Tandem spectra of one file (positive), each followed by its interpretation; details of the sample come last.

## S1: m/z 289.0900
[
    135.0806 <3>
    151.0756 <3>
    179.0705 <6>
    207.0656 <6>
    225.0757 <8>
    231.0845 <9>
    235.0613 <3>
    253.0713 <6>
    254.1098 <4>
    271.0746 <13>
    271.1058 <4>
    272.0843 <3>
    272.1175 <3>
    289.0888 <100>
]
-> Small ions: 135.0806 C9H11O+. Formula: undetermined. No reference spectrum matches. Retention 2.8 min.

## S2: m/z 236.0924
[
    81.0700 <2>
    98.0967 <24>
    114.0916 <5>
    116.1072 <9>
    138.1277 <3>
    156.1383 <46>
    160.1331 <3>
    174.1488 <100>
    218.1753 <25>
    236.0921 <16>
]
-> Best ion formula, uncertain: C12H14NO4+. A better scan would help confirm this. Retention 2.1 min.

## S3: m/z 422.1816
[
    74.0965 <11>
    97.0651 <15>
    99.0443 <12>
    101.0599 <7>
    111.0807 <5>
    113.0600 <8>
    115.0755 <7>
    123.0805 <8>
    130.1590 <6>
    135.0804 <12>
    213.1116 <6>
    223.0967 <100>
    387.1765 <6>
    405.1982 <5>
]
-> Best ion formula, uncertain: C21H28NO8+. Retention 4.9 min.
Peak formulas, by exact mass: 97.0651 C6H9O+; 99.0443 C5H7O2+; 101.0599 C5H9O2+; 111.0807 C7H11O+; 113.0600 C6H9O2+; 115.0755 C6H11O2+; 123.0805 C8H11O+; 135.0804 C9H11O+; 213.1116 C11H17O4+; 223.0967 C12H15O4+ loss of C9H13NO4

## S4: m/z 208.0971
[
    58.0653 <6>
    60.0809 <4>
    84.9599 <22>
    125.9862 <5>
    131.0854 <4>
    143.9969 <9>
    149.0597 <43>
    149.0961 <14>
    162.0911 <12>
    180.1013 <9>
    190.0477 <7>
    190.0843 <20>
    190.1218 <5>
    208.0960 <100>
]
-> Ion C11H14NO3+, likely [M+H]+ of C11H13NO3; structure open. Retention 2.5 min.
Peak formulas, by exact mass: 58.0653 C3H8N+ loss of C8H6O3; 60.0809 C3H10N+ loss of C8H4O3; 131.0854 C10H11+ loss of CH3NO3; 149.0597 C9H9O2+ loss of C2H5NO; 149.0961 C10H13O+ loss of CHNO2; 162.0911 C10H12NO+ loss of CH2O2; 180.1013 C10H14NO2+ loss of CO; 208.0960 C11H14NO3+ precursor

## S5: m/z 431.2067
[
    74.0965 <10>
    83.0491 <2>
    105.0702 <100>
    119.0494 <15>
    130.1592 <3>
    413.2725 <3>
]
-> Best ion formula, uncertain: C24H31O7+. Another ion of the same compound would help confirm this. Retention 7.2 min.
Peak formulas, by exact mass: 105.0702 C8H9+; 119.0494 C8H7O+

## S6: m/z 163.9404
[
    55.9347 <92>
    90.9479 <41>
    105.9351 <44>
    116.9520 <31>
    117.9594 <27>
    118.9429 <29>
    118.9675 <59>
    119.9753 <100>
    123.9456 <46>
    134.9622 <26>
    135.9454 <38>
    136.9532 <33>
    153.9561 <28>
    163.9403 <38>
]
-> Likely inorganic or metal-containing ion. Retention 12.9 min.

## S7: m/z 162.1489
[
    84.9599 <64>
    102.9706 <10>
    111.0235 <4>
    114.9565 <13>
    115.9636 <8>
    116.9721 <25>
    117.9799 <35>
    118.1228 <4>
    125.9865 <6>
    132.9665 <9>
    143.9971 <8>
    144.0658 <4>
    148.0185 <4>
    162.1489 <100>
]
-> Best ion formula, uncertain: C8H20NO2+. Much of the strong signal is not assigned to this ion. Retention 1.0 min.

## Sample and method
Study organism: Cyanobacteria
MS platform: Q Exactive
Preparation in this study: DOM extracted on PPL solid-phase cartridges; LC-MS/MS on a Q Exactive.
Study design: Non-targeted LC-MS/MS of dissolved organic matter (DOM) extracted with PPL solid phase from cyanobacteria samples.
Extract: PPL solid phase extraction
Material: dissolved organic matter PPL extract
Project: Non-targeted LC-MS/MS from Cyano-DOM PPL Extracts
